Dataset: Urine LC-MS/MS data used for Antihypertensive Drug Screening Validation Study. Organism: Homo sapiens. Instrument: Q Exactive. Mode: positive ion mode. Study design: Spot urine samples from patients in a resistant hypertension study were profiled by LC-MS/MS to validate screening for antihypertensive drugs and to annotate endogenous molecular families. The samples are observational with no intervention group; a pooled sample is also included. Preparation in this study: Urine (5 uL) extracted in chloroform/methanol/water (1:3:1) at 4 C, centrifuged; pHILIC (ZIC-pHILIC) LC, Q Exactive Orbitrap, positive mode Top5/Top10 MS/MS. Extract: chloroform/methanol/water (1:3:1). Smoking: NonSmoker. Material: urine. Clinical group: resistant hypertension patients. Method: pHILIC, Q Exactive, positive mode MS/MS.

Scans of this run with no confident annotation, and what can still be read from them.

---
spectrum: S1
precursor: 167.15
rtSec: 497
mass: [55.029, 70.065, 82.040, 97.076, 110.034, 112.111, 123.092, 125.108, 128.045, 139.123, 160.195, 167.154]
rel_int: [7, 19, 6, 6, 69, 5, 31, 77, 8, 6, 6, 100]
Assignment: No annotation.

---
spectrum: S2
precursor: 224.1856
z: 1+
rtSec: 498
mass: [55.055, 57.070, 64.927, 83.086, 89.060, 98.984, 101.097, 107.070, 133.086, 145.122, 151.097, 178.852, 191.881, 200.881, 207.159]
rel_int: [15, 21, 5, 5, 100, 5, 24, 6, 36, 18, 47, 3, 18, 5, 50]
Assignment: Fragments with one fitting formula: 107.070 C4H11O3+.

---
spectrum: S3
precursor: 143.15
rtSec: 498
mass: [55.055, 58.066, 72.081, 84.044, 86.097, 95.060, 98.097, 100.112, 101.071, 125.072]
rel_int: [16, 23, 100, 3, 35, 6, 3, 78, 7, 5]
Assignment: The ion at 72.081 would be the monomer if this is a proton-bound dimer.
